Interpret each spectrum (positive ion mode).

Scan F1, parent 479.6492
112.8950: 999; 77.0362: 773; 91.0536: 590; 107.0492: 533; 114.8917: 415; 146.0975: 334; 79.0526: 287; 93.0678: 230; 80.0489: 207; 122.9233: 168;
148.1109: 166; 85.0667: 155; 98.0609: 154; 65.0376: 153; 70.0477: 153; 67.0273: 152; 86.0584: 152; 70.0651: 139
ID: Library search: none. Formula: undetermined. By mass alone: 107.0492 C7H7O+, 70.0651 C4H8N+. RT = 197 s

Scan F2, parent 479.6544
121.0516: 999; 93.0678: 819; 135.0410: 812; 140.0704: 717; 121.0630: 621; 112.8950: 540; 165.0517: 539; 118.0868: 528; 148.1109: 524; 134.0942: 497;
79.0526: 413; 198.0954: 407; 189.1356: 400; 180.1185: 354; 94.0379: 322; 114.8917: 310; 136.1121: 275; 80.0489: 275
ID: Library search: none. Formula: undetermined. By mass alone: 140.0704 C7H10NO2+, 136.1121 C9H14N+. RT = 196 s

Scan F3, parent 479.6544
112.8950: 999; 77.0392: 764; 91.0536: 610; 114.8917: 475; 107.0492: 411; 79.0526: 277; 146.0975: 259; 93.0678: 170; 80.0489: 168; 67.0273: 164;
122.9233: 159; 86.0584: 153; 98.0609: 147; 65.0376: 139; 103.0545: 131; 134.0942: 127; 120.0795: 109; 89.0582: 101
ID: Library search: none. Formula: undetermined. By mass alone: 107.0492 C7H7O+, 103.0545 C8H7+. RT = 196 s

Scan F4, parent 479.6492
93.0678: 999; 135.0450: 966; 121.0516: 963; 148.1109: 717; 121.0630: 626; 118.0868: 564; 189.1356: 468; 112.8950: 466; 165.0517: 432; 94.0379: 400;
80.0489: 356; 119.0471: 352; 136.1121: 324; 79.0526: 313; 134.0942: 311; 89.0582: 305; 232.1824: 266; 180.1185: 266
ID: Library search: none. Formula: undetermined. By mass alone: 136.1121 C9H14N+. RT = 196 s

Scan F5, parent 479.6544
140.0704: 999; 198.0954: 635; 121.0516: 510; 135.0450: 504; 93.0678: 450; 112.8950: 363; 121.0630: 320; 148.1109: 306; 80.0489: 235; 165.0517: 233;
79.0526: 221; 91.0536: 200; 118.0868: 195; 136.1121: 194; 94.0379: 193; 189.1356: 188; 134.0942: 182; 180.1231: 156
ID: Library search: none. Formula: undetermined. By mass alone: 140.0704 C7H10NO2+, 136.1121 C9H14N+. RT = 197 s

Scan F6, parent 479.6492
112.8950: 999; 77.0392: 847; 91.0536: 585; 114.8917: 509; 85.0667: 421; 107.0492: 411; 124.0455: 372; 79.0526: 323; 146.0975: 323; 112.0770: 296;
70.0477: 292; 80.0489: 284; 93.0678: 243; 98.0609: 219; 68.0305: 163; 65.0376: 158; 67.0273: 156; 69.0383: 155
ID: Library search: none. Formula: undetermined. By mass alone: 107.0492 C7H7O+. RT = 198 s

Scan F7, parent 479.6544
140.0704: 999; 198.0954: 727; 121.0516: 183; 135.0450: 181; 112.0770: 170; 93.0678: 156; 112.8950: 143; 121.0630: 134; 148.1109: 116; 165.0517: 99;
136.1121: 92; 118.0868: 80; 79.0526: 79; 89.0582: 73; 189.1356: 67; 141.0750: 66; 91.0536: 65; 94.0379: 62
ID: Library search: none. Formula: undetermined. By mass alone: 140.0704 C7H10NO2+, 136.1121 C9H14N+. RT = 197 s

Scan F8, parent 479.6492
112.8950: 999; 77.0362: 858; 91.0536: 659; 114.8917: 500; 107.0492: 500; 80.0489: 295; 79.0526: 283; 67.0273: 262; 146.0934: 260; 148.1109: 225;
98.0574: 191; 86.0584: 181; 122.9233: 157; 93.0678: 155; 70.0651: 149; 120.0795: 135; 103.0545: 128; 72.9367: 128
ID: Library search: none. Formula: undetermined. By mass alone: 107.0492 C7H7O+, 103.0545 C8H7+, 70.0651 C4H8N+. RT = 197 s

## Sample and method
Run type: blank
Method: in-house method, reversed-phase LC-HRMS
